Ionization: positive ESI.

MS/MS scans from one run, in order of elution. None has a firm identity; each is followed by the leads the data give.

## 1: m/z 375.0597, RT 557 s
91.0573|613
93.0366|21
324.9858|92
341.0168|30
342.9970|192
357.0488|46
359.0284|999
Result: Reads as siloxane background ion. Confidence 0.95.

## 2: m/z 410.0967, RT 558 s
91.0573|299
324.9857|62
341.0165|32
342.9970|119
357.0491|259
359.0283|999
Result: Reads as siloxane background ion. Confidence 0.95.

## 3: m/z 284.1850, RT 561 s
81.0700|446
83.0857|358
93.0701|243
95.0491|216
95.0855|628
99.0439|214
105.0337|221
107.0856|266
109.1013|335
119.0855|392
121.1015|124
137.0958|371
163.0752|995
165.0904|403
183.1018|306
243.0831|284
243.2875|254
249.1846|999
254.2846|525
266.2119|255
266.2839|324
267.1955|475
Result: Fragments with one fitting formula: 121.1015 C9H13+, 119.0855 C9H11+, 109.1013 C8H13+, 107.0856 C8H11+, 95.0855 C7H11+, 93.0701 C7H9+, 83.0857 C6H11+, 81.0700 C6H9+.

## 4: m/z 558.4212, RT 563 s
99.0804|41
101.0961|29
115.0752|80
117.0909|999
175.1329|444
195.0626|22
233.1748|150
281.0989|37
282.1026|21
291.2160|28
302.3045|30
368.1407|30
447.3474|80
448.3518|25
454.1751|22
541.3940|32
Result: [M+NH4]+ of C27H56O10; best candidate, uncertain: PPG (9), CC(O)COC(C)COC(C)COC(C)COC(C)COC(C)COC(C)COC(C)COC(C)CO. Class: Organooxygen compounds. Confidence 0.67.
Peak formulas, by exact mass: m/z 233.1748 C12H25O4+ | m/z 175.1329 C9H19O3+ | m/z 117.0909 C6H13O2+ | m/z 115.0752 C6H11O2+ | m/z 99.0804 C6H11O+
Chance of each structure for C27H56O10 [M+NH4]+: PPG (9), CC(O)COC(C)COC(C)COC(C)COC(C)COC(C)COC(C)COC(C)COC(C)CO 0.67 | not listed 0.33

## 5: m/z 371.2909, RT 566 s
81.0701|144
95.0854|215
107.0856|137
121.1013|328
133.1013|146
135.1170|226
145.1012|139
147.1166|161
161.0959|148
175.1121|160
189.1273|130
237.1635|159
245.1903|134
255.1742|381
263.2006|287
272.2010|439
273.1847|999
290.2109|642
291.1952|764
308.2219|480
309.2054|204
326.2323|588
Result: Mass differences fit C2H7N to 326.2323. Fragments with one fitting formula: 147.1166 C11H15+, 145.1012 C11H13+, 135.1170 C10H15+, 133.1013 C10H13+, 121.1013 C9H13+, 107.0856 C8H11+, 95.0854 C7H11+, 81.0701 C6H9+. Candidate ion formulas, none certain: C20H39N2O4+ 0.10.

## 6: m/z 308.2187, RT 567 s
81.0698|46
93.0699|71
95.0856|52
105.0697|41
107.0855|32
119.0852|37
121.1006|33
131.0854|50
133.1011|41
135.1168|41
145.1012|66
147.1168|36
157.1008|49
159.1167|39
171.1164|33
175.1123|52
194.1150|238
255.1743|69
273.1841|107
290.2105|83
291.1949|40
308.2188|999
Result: Best ion formula, uncertain: C16H31NNaO3+. A better scan would help confirm this. Confidence 0.77.
Peak formulas, by exact mass: m/z 308.2188 C16H31NNaO3+ (precursor) | m/z 291.1949 C16H28NaO3+ loss of NH3 | m/z 290.2105 C16H29NNaO2+ loss of H2O | m/z 194.1150 C9H17NNaO2+ | m/z 171.1164 C13H15+ | m/z 159.1167 C12H15+ | m/z 157.1008 C12H13+ | m/z 147.1168 C11H15+ | m/z 145.1012 C11H13+ | m/z 135.1168 C10H15+ | m/z 133.1011 C10H13+ | m/z 131.0854 C10H11+ | m/z 121.1006 C9H13+ | m/z 119.0852 C9H11+ | m/z 107.0855 C8H11+ | m/z 105.0697 C8H9+ | m/z 95.0856 C7H11+ | m/z 93.0699 C7H9+ | m/z 81.0698 C6H9+

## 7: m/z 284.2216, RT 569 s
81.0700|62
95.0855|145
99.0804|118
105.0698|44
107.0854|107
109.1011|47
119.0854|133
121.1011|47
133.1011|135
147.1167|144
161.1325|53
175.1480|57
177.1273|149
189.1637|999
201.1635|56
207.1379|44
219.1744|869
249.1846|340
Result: Ion C16H30NO3+, likely [M+NH4]+ of C16H26O3; structure open. Confidence 0.88.
Peak formulas, by exact mass: m/z 249.1846 C16H25O2+ loss of H2O + NH3 | m/z 219.1744 C15H23O+ loss of CH7NO2 | m/z 207.1379 C13H19O2+ loss of C3H11NO | m/z 201.1635 C15H21+ loss of CH9NO3 | m/z 189.1637 C14H21+ loss of C2H9NO3 | m/z 175.1480 C13H19+ | m/z 147.1167 C11H15+ | m/z 133.1011 C10H13+ | m/z 121.1011 C9H13+ | m/z 119.0854 C9H11+ | m/z 109.1011 C8H13+ | m/z 107.0854 C8H11+ | m/z 105.0698 C8H9+ | m/z 99.0804 C6H11O+ | m/z 95.0855 C7H11+ | m/z 81.0700 C6H9+

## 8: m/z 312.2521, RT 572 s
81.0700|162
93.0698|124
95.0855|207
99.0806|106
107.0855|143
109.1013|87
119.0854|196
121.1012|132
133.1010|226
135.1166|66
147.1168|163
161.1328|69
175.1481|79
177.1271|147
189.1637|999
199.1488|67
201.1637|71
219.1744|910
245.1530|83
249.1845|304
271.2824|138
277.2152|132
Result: Best ion formula, uncertain: C18H34NO3+. The call may need more than this one scan. Confidence 0.66.
Peak formulas, by exact mass: m/z 277.2152 C18H29O2+ loss of H2O + NH3 | m/z 249.1845 C16H25O2+ loss of C2H9NO | m/z 219.1744 C15H23O+ loss of C3H11NO2 | m/z 201.1637 C15H21+ | m/z 199.1488 C15H19+ | m/z 161.1328 C12H17+ | m/z 147.1168 C11H15+ | m/z 135.1166 C10H15+ | m/z 133.1010 C10H13+ | m/z 121.1012 C9H13+ | m/z 119.0854 C9H11+ | m/z 109.1013 C8H13+ | m/z 107.0855 C8H11+ | m/z 99.0806 C6H11O+ | m/z 95.0855 C7H11+ | m/z 93.0698 C7H9+ | m/z 81.0700 C6H9+

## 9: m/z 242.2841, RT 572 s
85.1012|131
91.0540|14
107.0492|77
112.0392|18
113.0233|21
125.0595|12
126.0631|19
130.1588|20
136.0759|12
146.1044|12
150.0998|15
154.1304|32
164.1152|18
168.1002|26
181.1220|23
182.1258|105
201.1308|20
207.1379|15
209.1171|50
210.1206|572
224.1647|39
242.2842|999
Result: The ion is C16H36N+.

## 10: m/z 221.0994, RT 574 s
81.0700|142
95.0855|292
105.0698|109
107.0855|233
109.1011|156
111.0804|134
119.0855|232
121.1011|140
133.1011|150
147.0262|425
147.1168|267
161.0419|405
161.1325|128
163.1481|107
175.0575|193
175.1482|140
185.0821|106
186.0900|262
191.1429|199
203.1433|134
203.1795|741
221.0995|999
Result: Ion C13H17OS+, likely [M+H]+ of C13H16OS; structure open. Confidence 0.82.
Peak formulas, by exact mass: m/z 221.0995 C13H17OS+ (precursor) | m/z 175.0575 C11H11S+ loss of C2H6O | m/z 161.1325 C12H17+ loss of COS | m/z 161.0419 C10H9S+ loss of C3H8O | m/z 147.1168 C11H15+ loss of C2H2OS | m/z 147.0262 C9H7S+ loss of C4H10O | m/z 133.1011 C10H13+ loss of C3H4OS | m/z 121.1011 C9H13+ loss of C4H4OS | m/z 119.0855 C9H11+ | m/z 111.0804 C7H11O+ | m/z 109.1011 C8H13+ | m/z 107.0855 C8H11+ | m/z 105.0698 C8H9+ | m/z 95.0855 C7H11+ | m/z 81.0700 C6H9+

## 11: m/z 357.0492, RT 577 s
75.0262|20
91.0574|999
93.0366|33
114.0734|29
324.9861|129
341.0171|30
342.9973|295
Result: Candidate ion formulas, none certain: C12H13N4O7S+ 0.14.

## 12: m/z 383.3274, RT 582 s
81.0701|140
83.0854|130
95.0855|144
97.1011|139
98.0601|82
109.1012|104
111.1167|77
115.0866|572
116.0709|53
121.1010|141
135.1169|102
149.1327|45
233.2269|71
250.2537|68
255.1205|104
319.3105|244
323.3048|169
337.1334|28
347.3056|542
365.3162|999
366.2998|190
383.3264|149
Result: Probably FA 17:1 amide of ornithine, C22H42N2O3, as [M+H]+. Confidence 0.73.
Peak formulas, by exact mass: m/z 383.3264 C22H43N2O3+ (precursor) | m/z 366.2998 C22H40NO3+ loss of NH3 | m/z 365.3162 C22H41N2O2+ loss of H2O | m/z 347.3056 C22H39N2O+ loss of 2 H2O | m/z 323.3048 C20H39N2O+ loss of C2H4O2 | m/z 319.3105 C21H39N2+ loss of CH2O2 + H2O | m/z 250.2537 C17H32N+ | m/z 233.2269 C17H29+ | m/z 149.1327 C11H17+ | m/z 135.1169 C10H15+ | m/z 121.1010 C9H13+ | m/z 116.0709 C5H10NO2+ | m/z 115.0866 C5H11N2O+ | m/z 111.1167 C8H15+ | m/z 109.1012 C8H13+ | m/z 98.0601 C5H8NO+ | m/z 97.1011 C7H13+ | m/z 95.0855 C7H11+ | m/z 83.0854 C6H11+ | m/z 81.0701 C6H9+

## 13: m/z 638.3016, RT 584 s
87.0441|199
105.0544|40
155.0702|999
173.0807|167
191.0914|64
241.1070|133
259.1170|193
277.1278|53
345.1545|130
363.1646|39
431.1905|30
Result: Likely CC(O)CC(=O)OC(C)CC(=O)OC(C)CC(=O)OC(C)CC(=O)OC(C)CC(=O)OC(C)CC(=O)OC(C)CC(=O)O (C28H44O15, [M+NH4]+). Confidence 0.75.
Peak formulas, by exact mass: m/z 345.1545 C16H25O8+ | m/z 277.1278 C12H21O7+ | m/z 259.1170 C12H19O6+ | m/z 241.1070 C12H17O5+ | m/z 191.0914 C8H15O5+ | m/z 173.0807 C8H13O4+ | m/z 155.0702 C8H11O3+ | m/z 87.0441 C4H7O2+
Chance of each structure for C28H44O15 [M+NH4]+: CC(O)CC(=O)OC(C)CC(=O)OC(C)CC(=O)OC(C)CC(=O)OC(C)CC(=O)OC(C)CC(=O)OC(C)CC(=O)O 0.75 | not listed 0.25

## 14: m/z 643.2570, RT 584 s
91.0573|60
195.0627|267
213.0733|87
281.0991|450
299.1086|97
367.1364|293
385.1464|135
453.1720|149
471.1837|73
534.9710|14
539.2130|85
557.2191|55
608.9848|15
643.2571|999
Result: Likely CC(O)CC(=O)OC(C)CC(=O)OC(C)CC(=O)OC(C)CC(=O)OC(C)CC(=O)OC(C)CC(=O)OC(C)CC(=O)O (C28H44O15, [M+Na]+). Class: Carboxylic acids and derivatives. Confidence 0.79.
Peak formulas, by exact mass: m/z 643.2571 C28H44NaO15+ (precursor) | m/z 557.2191 C24H38NaO13+ loss of C4H6O2 | m/z 453.1720 C20H30NaO10+ | m/z 385.1464 C16H26NaO9+ | m/z 281.0991 C12H18NaO6+ | m/z 213.0733 C8H14NaO5+ | m/z 195.0627 C8H12NaO4+
Chance of each structure for C28H44O15 [M+Na]+: CC(O)CC(=O)OC(C)CC(=O)OC(C)CC(=O)OC(C)CC(=O)OC(C)CC(=O)OC(C)CC(=O)OC(C)CC(=O)O 0.79 | not listed 0.21

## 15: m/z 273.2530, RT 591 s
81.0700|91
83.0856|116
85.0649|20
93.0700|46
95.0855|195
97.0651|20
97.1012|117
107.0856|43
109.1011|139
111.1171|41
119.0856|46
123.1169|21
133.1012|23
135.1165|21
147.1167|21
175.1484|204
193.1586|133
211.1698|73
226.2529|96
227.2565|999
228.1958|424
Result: Mass differences fit C2H7N to 228.1958. Fragments with one fitting formula: 97.1012 C7H13+, 83.0856 C6H11+.
